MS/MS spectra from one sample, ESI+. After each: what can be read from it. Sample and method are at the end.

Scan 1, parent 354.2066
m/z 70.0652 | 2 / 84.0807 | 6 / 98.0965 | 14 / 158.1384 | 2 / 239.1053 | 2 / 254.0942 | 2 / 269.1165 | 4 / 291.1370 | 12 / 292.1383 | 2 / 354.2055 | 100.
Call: The ion is C22H28NO3+. Observed at 4.0 min.

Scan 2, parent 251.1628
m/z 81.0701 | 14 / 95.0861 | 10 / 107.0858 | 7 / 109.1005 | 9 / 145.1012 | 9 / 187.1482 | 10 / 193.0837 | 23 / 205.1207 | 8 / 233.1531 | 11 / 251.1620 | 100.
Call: Losses from the precursor: H2O to 233.1531, C2H6O to 205.1207. Low-mass fragments fit 145.1012 C11H13+, 107.0858 C8H11+, 95.0861 C7H11+, 81.0701 C6H9+. Observed at 4.1 min.

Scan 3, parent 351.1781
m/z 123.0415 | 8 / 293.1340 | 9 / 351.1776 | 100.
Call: Best ion formula, uncertain: C17H28NaO6+. A better scan would help confirm this. Observed at 4.3 min.

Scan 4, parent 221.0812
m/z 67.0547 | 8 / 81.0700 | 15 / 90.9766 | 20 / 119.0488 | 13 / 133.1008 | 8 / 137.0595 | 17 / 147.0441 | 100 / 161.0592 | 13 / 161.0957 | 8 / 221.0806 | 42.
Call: Best ion formula, uncertain: C12H13O4+. Estimated probability 0.65. Observed at 4.3 min.
Peak formulas, by exact mass: 67.0547 = C5H7+ | 81.0700 = C6H9+ | 119.0488 = C8H7O+ | 133.1008 = C10H13+ loss of C2O4 | 137.0595 = C8H9O2+ loss of C4H4O2 | 147.0441 = C9H7O2+ loss of C3H6O2 | 161.0592 = C10H9O2+ loss of C2H4O2 | 221.0806 = precursor

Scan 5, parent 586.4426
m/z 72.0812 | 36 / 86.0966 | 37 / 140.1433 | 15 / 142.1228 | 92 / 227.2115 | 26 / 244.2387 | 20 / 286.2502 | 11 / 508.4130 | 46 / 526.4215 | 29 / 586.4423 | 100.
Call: Best ion formula, uncertain: C31H60N3O7+. Estimated probability 0.81. Observed at 4.4 min.
Peak formulas, by exact mass: 72.0812 = C4H10N+ | 86.0966 = C5H12N+ | 140.1433 = C9H18N+ | 142.1228 = C8H16NO+ | 227.2115 = C13H27N2O+ | 244.2387 = C13H30N3O+ | 526.4215 = C29H56N3O5+ loss of C2H4O2 | 586.4423 = precursor

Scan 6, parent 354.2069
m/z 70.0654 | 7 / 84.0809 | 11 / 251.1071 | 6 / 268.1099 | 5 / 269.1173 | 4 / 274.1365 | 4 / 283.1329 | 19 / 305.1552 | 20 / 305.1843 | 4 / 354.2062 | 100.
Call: The ion is C22H28NO3+. Estimated probability 0.98. Observed at 4.6 min.
Peak formulas, by exact mass: 70.0654 = C4H8N+ | 84.0809 = C5H10N+ | 251.1071 = C17H15O2+ | 268.1099 = C17H16O3+• | 269.1173 = C17H17O3+ loss of C5H11N | 283.1329 = C18H19O3+ loss of C4H9N | 354.2062 = precursor

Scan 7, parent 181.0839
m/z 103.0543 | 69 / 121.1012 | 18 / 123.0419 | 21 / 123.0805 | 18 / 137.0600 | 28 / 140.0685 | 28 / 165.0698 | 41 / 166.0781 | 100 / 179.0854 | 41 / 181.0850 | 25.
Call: Low-mass fragments fit 137.0600 C8H9O2+. Observed at 4.7 min.

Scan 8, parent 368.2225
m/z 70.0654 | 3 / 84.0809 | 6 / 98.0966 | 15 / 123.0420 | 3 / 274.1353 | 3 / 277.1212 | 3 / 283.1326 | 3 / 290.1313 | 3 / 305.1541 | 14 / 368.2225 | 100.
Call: Best ion formula, uncertain: C23H30NO3+. Estimated probability 0.60. Observed at 4.7 min.
Peak formulas, by exact mass: 70.0654 = C4H8N+ | 84.0809 = C5H10N+ | 98.0966 = C6H12N+ | 274.1353 = C20H18O+• | 283.1326 = C18H19O3+ loss of C5H11N | 290.1313 = C20H18O2+• | 305.1541 = C21H21O2+ loss of C2H9NO | 368.2225 = precursor

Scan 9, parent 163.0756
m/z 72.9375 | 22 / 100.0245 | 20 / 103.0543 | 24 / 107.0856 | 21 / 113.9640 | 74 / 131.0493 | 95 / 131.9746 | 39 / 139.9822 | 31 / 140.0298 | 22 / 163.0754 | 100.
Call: The ion is C10H11O2+. Observed at 4.9 min.

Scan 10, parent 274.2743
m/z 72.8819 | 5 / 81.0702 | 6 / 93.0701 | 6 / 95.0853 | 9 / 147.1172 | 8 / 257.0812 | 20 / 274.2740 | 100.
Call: The ion is C16H36NO2+. A better scan would help confirm this. Observed at 4.9 min.

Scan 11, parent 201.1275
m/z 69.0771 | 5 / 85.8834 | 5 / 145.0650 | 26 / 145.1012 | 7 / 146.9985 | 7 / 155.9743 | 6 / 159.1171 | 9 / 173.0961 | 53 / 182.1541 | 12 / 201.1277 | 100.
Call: Ion C14H17O+, likely [M+H]+ of C14H16O; structure open. Estimated probability 0.75. Observed at 5.1 min.
Peak formulas, by exact mass: 145.0650 = C10H9O+ loss of C4H8 | 145.1012 = C11H13+ loss of C3H4O | 159.1171 = C12H15+ loss of C2H2O | 173.0961 = C12H13O+ loss of C2H4 | 201.1277 = precursor

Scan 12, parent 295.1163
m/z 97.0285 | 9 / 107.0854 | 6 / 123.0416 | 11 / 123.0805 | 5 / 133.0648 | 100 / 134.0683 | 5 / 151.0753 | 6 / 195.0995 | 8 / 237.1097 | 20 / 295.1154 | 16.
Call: Low-mass fragments fit 107.0854 C8H11+, 97.0285 C5H5O2+. Observed at 5.5 min.

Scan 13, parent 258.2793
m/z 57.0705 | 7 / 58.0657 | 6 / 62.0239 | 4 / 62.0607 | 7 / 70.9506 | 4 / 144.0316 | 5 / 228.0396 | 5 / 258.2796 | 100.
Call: Best ion formula, uncertain: C16H36NO+. Estimated probability 0.82. Observed at 5.7 min.
Peak formulas, by exact mass: 57.0705 = C4H9+ | 58.0657 = C3H8N+ | 62.0607 = C2H8NO+ | 258.2796 = precursor

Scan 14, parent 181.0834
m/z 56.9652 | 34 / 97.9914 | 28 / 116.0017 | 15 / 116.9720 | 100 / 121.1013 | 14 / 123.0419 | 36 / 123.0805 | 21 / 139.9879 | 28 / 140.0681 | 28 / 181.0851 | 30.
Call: Best ion formula, uncertain: C8H14NaO3+. The call may need more than this one scan. Some main peaks are unassigned, so the spectrum may be mixed. Observed at 5.9 min.

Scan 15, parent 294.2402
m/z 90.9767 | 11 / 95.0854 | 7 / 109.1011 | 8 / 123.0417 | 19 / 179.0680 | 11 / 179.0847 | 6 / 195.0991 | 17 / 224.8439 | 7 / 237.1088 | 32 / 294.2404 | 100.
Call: The ion is C16H33NNaO2+. This ion alone may not settle the call. Observed at 6.4 min.

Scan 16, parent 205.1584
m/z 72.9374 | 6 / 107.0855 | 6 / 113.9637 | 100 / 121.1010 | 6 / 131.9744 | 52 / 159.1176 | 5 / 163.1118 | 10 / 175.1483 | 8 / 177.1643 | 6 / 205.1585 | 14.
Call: The ion is C14H21O+. Some main peaks are unassigned, so the spectrum may be mixed. Observed at 6.5 min.

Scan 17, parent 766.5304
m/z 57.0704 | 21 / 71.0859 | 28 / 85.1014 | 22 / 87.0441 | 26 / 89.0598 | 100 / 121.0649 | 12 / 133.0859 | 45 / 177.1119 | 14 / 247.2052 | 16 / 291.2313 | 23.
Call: [M+NH4]+ of C39H72O13; a weak lead is CCCCCCCCCc1ccc(OCCOCCOCCOCCOCCOCCOCCOCCOCCOCCOCCOCCO)cc1 or something close to it. Estimated probability 0.53. Observed at 6.7 min.
Chance of each structure for C39H72O13 [M+NH4]+: 34% CCCCCCCCCc1ccc(OCCOCCOCCOCCOCCOCCOCCOCCOCCOCCOCCOCCO)cc1 | 10% CCCCCCC(C)(C)c1ccc(OCCOCCOCCOCCOCCOCCOCCOCCOCCOCCOCCOCCO)cc1 | 6% CCC(C)CCC(CC)c1ccc(OCCOCCOCCOCCOCCOCCOCCOCCOCCOCCOCCOCCO)cc1 | 3% CCCCC(CCCC)c1ccc(OCCOCCOCCOCCOCCOCCOCCOCCOCCOCCOCCOCCO)cc1 | 47% something else
Peak formulas, by exact mass: 57.0704 = C4H9+ | 71.0859 = C5H11+ | 85.1014 = C6H13+ | 87.0441 = C4H7O2+ | 89.0598 = C4H9O2+ | 121.0649 = C8H9O+ | 133.0859 = C6H13O3+ | 177.1119 = C8H17O4+ | 247.2052 = C17H27O+ | 291.2313 = C19H31O2+

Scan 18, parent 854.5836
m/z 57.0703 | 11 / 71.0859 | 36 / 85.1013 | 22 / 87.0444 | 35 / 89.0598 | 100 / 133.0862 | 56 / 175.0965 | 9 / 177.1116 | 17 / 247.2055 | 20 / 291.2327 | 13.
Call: [M+NH4]+ of C43H80O15; a weak lead is CCCCCCCCCc1ccc(OCCOCCOCCOCCOCCOCCOCCOCCOCCOCCOCCOCCOCCOCCO)cc1 or something close to it. Estimated probability 0.52. Observed at 6.8 min.
Chance of each structure for C43H80O15 [M+NH4]+: 33% CCCCCCCCCc1ccc(OCCOCCOCCOCCOCCOCCOCCOCCOCCOCCOCCOCCOCCOCCO)cc1 | 6% CCC(C)CCC(CC)c1ccc(OCCOCCOCCOCCOCCOCCOCCOCCOCCOCCOCCOCCOCCOCCO)cc1 | 4% CCCCCCC(C)(C)c1ccc(OCCOCCOCCOCCOCCOCCOCCOCCOCCOCCOCCOCCOCCOCCO)cc1 | 57% something else
Peak formulas, by exact mass: 57.0703 = C4H9+ | 71.0859 = C5H11+ | 85.1013 = C6H13+ | 87.0444 = C4H7O2+ | 89.0598 = C4H9O2+ | 133.0862 = C6H13O3+ | 175.0965 = C8H15O4+ | 177.1116 = C8H17O4+ | 247.2055 = C17H27O+ | 291.2327 = C19H31O2+

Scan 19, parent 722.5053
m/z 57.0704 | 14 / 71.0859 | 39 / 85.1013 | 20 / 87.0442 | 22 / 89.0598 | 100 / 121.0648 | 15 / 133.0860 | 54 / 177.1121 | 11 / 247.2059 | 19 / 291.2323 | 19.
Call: [M+NH4]+ of C37H68O12; a weak lead is CCCCCCCCCc1ccc(OCCOCCOCCOCCOCCOCCOCCOCCOCCOCCOCCO)cc1 or something close to it. Likely class: Phenol ethers. Estimated probability 0.53. Observed at 6.8 min.
Chance of each structure for C37H68O12 [M+NH4]+: 37% CCCCCCCCCc1ccc(OCCOCCOCCOCCOCCOCCOCCOCCOCCOCCOCCO)cc1 | 11% CCCCCCC(C)(C)c1ccc(OCCOCCOCCOCCOCCOCCOCCOCCOCCOCCOCCO)cc1 | 6% CCC(C)CCC(CC)c1ccc(OCCOCCOCCOCCOCCOCCOCCOCCOCCOCCOCCO)cc1 | 46% something else
Peak formulas, by exact mass: 57.0704 = C4H9+ | 71.0859 = C5H11+ | 85.1013 = C6H13+ | 87.0442 = C4H7O2+ | 89.0598 = C4H9O2+ | 121.0648 = C8H9O+ | 133.0860 = C6H13O3+ | 177.1121 = C8H17O4+ | 247.2059 = C17H27O+ | 291.2323 = C19H31O2+

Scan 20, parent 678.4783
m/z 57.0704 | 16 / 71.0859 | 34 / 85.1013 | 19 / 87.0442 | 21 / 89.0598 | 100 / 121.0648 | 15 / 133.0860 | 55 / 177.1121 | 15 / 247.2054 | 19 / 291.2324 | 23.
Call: [M+NH4]+ of C35H64O11; a weak lead is CCCCCCCCCc1ccc(OCCOCCOCCOCCOCCOCCOCCOCCOCCOCCO)cc1 or something close to it. Estimated probability 0.52. Observed at 6.8 min.
Chance of each structure for C35H64O11 [M+NH4]+: 18% CCCCCCCCCc1ccc(OCCOCCOCCOCCOCCOCCOCCOCCOCCOCCO)cc1 | 14% CCCCCCC(C)(C)c1ccc(OCCOCCOCCOCCOCCOCCOCCOCCOCCOCCO)cc1 | 6% CC(C)CC(C)CC(C)c1ccc(OCCOCCOCCOCCOCCOCCOCCOCCOCCOCCO)cc1 | 62% something else
Peak formulas, by exact mass: 57.0704 = C4H9+ | 71.0859 = C5H11+ | 85.1013 = C6H13+ | 87.0442 = C4H7O2+ | 89.0598 = C4H9O2+ | 121.0648 = C8H9O+ | 133.0860 = C6H13O3+ | 177.1121 = C8H17O4+ | 247.2054 = C17H27O+ | 291.2324 = C19H31O2+

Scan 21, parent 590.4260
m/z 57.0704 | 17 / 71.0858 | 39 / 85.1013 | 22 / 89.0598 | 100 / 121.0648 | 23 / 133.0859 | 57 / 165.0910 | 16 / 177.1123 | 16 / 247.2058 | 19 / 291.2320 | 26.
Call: [M+NH4]+ of C31H56O9; a weak lead is CCCCCCCCCc1ccc(OCCOCCOCCOCCOCCOCCOCCOCCO)cc1 or something close to it. Likely class: Phenol ethers. Estimated probability 0.52. Observed at 6.8 min.
Chance of each structure for C31H56O9 [M+NH4]+: 30% CCCCCCCCCc1ccc(OCCOCCOCCOCCOCCOCCOCCOCCO)cc1 | 20% CCCCCCC(C)(C)c1ccc(OCCOCCOCCOCCOCCOCCOCCOCCO)cc1 | 50% something else
Peak formulas, by exact mass: 57.0704 = C4H9+ | 71.0858 = C5H11+ | 85.1013 = C6H13+ | 121.0648 = C8H9O+ | 165.0910 = C10H13O2+ | 247.2058 = C17H27O+ | 291.2320 = C19H31O2+

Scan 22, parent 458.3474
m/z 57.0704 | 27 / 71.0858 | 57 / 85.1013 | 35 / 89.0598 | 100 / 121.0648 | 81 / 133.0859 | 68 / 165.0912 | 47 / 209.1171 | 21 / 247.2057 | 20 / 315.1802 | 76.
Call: [M+NH4]+ of C25H44O6; a weak lead is CCCCCCCCCc1ccc(OCCOCCOCCOCCOCCO)cc1 or something close to it. Estimated probability 0.51. Observed at 6.8 min.
Chance of each structure for C25H44O6 [M+NH4]+: 28% CCCCCCC(C)(C)c1ccc(OCCOCCOCCOCCOCCO)cc1 | 14% CCCCCCCCCc1ccc(OCCOCCOCCOCCOCCO)cc1 | 58% something else
Peak formulas, by exact mass: 57.0704 = C4H9+ | 71.0858 = C5H11+ | 85.1013 = C6H13+ | 121.0648 = C8H9O+ | 165.0912 = C10H13O2+ | 209.1171 = C12H17O3+ | 247.2057 = C17H27O+ | 315.1802 = C16H27O6+

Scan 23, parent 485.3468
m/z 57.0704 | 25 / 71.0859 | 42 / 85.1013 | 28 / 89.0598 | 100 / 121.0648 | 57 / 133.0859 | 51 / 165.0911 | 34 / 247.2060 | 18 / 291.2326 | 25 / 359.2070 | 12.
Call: [M+H]+ of C27H48O7; a weak lead is CCCCCCCCCc1ccc(OCCOCCOCCOCCOCCOCCO)cc1 or something close to it. Estimated probability 0.53. Observed at 6.8 min.
Chance of each structure for C27H48O7 [M+H]+: 32% CCCCCCCCCc1ccc(OCCOCCOCCOCCOCCOCCO)cc1 | 12% CCCCCCC(C)(C)c1ccc(OCCOCCOCCOCCOCCOCCO)cc1 | 4% CCC(C)CCC(CC)c1ccc(OCCOCCOCCOCCOCCOCCO)cc1 | 52% something else
Peak formulas, by exact mass: 57.0704 = C4H9+ | 71.0859 = C5H11+ | 85.1013 = C6H13+ | 121.0648 = C8H9O+ | 165.0911 = C10H13O2+ | 247.2060 = C17H27O+ | 291.2326 = C19H31O2+ | 359.2070 = C18H31O7+

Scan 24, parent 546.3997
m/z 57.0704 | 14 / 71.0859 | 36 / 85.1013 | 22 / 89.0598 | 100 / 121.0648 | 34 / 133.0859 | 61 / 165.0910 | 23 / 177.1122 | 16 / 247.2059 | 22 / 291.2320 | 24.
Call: [M+NH4]+ of C29H52O8; a weak lead is CCCCCCCCCc1ccc(OCCOCCOCCOCCOCCOCCOCCO)cc1 or something close to it. Estimated probability 0.52. Observed at 6.9 min.
Chance of each structure for C29H52O8 [M+NH4]+: 22% CCCCCCCCCc1ccc(OCCOCCOCCOCCOCCOCCOCCO)cc1 | 18% CCCCCCC(C)(C)c1ccc(OCCOCCOCCOCCOCCOCCOCCO)cc1 | 60% something else
Peak formulas, by exact mass: 57.0704 = C4H9+ | 71.0859 = C5H11+ | 85.1013 = C6H13+ | 121.0648 = C8H9O+ | 165.0910 = C10H13O2+ | 247.2059 = C17H27O+ | 291.2320 = C19H31O2+

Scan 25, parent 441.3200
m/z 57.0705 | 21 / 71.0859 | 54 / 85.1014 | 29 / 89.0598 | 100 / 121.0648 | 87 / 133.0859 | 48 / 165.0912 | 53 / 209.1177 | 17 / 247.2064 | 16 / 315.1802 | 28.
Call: [M+H]+ of C25H44O6; a weak lead is CCCCCCCCCc1ccc(OCCOCCOCCOCCOCCO)cc1 or something close to it. Estimated probability 0.52. Observed at 6.9 min.
Chance of each structure for C25H44O6 [M+H]+: 28% CCCCCCCCCc1ccc(OCCOCCOCCOCCOCCO)cc1 | 14% CCCCCCC(C)(C)c1ccc(OCCOCCOCCOCCOCCO)cc1 | 58% something else
Peak formulas, by exact mass: 57.0705 = C4H9+ | 71.0859 = C5H11+ | 85.1014 = C6H13+ | 121.0648 = C8H9O+ | 165.0912 = C10H13O2+ | 209.1177 = C12H17O3+ | 247.2064 = C17H27O+ | 315.1802 = C16H27O6+

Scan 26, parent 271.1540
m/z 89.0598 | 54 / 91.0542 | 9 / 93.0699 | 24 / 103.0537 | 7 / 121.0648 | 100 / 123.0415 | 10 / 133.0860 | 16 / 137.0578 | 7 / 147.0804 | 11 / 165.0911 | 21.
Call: [M+H]+ of C14H22O5, probably 2-[2-[2-(2-phenoxyethoxy)ethoxy]ethoxy]ethanol, OCCOCCOCCOCCOc1ccccc1. Estimated probability 0.76. Observed at 6.9 min.
Chance of each structure for C14H22O5 [M+H]+: 76% 2-[2-[2-(2-phenoxyethoxy)ethoxy]ethoxy]ethanol, OCCOCCOCCOCCOc1ccccc1 | 24% something else
Peak formulas, by exact mass: 89.0598 = C4H9O2+ (*CCOCCO) | 91.0542 = C7H7+ | 93.0699 = C7H9+ | 103.0537 = C8H7+ | 121.0648 = C8H9O+ (*CCOc1ccccc1) | 133.0860 = C6H13O3+ (*CCOCCOCCO) | 147.0804 = C10H11O+ | 165.0911 = C10H13O2+ (*CCOCCOc1ccccc1)

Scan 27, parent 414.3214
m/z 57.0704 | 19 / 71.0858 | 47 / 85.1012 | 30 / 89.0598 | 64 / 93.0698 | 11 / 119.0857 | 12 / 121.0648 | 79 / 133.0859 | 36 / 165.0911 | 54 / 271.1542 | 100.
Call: [M+NH4]+ of C23H40O5; a weak lead is nonoxynol 4, CCCCCCCCCc1ccc(OCCOCCOCCOCCO)cc1 or something close to it. Estimated probability 0.51. Observed at 6.9 min.
Chance of each structure for C23H40O5 [M+NH4]+: 30% CCCCCCC(C)(C)c1ccc(OCCOCCOCCOCCO)cc1 | 19% nonoxynol 4, CCCCCCCCCc1ccc(OCCOCCOCCOCCO)cc1 | 51% something else
Peak formulas, by exact mass: 57.0704 = C4H9+ | 71.0858 = C5H11+ | 85.1012 = C6H13+ | 93.0698 = C7H9+ | 119.0857 = C9H11+ | 121.0648 = C8H9O+ | 165.0911 = C10H13O2+ | 271.1542 = C14H23O5+

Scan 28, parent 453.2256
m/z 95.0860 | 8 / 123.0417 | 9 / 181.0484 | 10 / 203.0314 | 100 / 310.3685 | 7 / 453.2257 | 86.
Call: Ion C25H34NaO6+, likely [M+Na]+ of C25H34O6; structure open. A better scan would help confirm this. Estimated probability 0.91. Observed at 7.0 min.
Chance of each structure for C25H34O6 [M+Na]+: 15% Myrothecisin C, CC(=O)OC1CC=C2C(CCC(C)C2(C)Cc2c(O)cc(CO)c(C=O)c2O)C1(C)C | 8% Stachybotrysin B, CC(=O)OC1CCC2(C)C(CCC(C)C23Cc2c(O)cc(CO)c(C=O)c2O3)C1(C)C | 5% Hongoquercin B, CC(=O)OC1CCC2(C)C3Cc4c(cc(C)c(C(=O)O)c4O)OC3(C)CCC2C1(C)C | 72% something else
Peak formulas, by exact mass: 95.0860 = C7H11+ | 123.0417 = C5H8NaO2+ | 203.0314 = C9H8NaO4+ | 453.2257 = precursor

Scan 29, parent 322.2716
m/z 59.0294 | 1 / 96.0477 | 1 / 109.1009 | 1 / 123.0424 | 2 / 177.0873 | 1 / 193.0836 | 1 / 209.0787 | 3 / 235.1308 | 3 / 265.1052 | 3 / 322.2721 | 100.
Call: The ion is C18H37NNaO2+. This ion alone may not settle the call. Observed at 7.2 min.

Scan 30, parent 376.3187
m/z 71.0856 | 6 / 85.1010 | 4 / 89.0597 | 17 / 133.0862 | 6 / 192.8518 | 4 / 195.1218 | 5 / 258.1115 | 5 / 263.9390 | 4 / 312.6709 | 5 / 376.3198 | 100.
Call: Low-mass fragments fit 133.0862 C6H13O3+, 89.0597 C4H9O2+, 85.1010 C6H13+, 71.0856 C5H11+. Observed at 7.2 min.

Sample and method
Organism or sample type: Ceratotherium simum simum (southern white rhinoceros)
Mass spectrometer: Q Exactive
Study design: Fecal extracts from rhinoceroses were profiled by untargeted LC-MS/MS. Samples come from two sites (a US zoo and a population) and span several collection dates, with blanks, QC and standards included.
Sex: male
Material: feces
Method: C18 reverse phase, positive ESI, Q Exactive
Health: healthy
Extract: methanol-water (1:1)
Study: SD Zoo - Rhino fecal samples 2019
Tags: Rhino, fecal
